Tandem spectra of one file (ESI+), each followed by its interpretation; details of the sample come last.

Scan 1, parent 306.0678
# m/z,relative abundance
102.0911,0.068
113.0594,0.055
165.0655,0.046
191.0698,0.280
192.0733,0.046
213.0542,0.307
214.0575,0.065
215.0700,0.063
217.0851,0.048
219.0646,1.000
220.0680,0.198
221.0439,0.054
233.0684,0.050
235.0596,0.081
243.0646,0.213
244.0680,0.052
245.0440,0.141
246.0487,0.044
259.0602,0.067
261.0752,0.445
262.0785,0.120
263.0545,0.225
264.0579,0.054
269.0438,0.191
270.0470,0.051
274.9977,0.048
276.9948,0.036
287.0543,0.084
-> Tentative composition C15H13O7+. The selected precursor is its M+1 isotope peak. (p = 0.70). Retention time: 215 s.

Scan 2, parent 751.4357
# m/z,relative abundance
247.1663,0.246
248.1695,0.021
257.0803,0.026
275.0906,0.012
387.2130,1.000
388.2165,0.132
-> Candidate ion formulas, none certain: C42H64NaO10+ 0.10. Retention time: 233 s.

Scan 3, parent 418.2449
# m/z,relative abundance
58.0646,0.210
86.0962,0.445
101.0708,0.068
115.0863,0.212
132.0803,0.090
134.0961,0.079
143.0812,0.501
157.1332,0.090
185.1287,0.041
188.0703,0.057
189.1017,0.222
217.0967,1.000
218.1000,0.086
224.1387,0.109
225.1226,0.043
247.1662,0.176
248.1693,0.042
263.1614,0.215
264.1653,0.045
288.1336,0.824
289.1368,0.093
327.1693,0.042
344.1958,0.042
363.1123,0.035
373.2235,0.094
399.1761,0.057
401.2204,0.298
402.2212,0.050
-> Likely formula C21H28N4O4 ([M+NH4]+, ion C21H32N5O4+). A better scan would help confirm this. (p = 0.71). Retention time: 257 s.
Fragment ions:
- 373.2235 C20H29N4O3+ (CH3NO lost)
- 344.1958 C19H26N3O3+ (C2H6N2O lost)
- 327.1693 C19H23N2O3+ (C2H9N3O lost)
- 288.1336 C15H18N3O3+ (C6H14N2O lost)
- 263.1614 C14H21N3O2+•
- 225.1226 C11H17N2O3+ (C10H15N3O lost)
- 224.1387 C11H18N3O2+ (C10H14N2O2 lost)
- 217.0967 C12H13N2O2+
- 189.1017 C11H13N2O+
- 188.0703 C11H10NO2+
- 185.1287 C9H17N2O2+
- 157.1332 C8H17N2O+
- 143.0812 C6H11N2O2+
- 134.0961 C9H12N+
- 132.0803 C9H10N+
- 115.0863 C5H11N2O+
- 101.0708 C4H9N2O+
- 86.0962 C5H12N+
- 58.0646 C3H8N+

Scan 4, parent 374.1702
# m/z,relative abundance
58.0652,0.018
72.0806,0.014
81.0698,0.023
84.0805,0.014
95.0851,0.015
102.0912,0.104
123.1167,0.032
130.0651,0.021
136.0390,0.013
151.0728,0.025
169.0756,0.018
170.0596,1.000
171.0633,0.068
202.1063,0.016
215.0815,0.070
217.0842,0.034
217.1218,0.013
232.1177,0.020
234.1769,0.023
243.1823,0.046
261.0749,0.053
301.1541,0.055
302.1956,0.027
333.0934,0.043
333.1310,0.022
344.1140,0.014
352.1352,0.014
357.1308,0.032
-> Tentative composition C19H24N3O5+. (p = 0.77). Retention time: 215 s.
Fragment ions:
- 301.1541 C17H21N2O3+ (C2H3NO2 lost)
- 261.0749 C14H13O5+ (C5H11N3 lost)
- 215.0815 C12H11N2O2+ (C7H13NO3 lost)
- 170.0596 C11H8NO+
- 102.0912 C5H12NO+

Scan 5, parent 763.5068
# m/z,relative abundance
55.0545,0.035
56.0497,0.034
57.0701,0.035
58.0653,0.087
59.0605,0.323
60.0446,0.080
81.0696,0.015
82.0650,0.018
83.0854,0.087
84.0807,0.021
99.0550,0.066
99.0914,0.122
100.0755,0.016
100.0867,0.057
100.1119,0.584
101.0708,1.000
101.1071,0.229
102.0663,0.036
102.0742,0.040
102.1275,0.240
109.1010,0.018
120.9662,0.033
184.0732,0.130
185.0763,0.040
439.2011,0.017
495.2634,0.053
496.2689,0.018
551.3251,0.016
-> Tentative composition C41H74NNaO8P+. The selected precursor is its M+1 isotope peak. Retention time: 680 s.

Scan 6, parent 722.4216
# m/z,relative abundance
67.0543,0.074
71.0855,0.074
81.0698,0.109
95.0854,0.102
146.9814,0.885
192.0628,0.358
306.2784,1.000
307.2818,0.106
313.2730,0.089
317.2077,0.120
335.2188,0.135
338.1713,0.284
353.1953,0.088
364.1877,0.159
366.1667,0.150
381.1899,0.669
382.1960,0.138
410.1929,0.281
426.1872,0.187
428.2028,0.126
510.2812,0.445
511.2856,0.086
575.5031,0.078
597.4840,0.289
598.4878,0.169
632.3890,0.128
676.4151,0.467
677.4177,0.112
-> Losses from the precursor: CH2O2 to 676.4151. By mass alone: 95.0854 C7H11+, 81.0698 C6H9+, 71.0855 C5H11+, 67.0543 C5H7+. Retention time: 512 s.

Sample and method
Organism: Alternaria
Instrument: Q Exactive
Study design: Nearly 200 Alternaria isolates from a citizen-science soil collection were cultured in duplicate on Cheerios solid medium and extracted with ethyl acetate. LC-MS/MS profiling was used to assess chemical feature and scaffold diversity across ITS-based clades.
Time: 3 weeks
Extract: ethyl acetate
Material: fungal culture extract
Method: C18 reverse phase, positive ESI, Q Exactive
Title: Chemical and Genetic Fungal Diversity
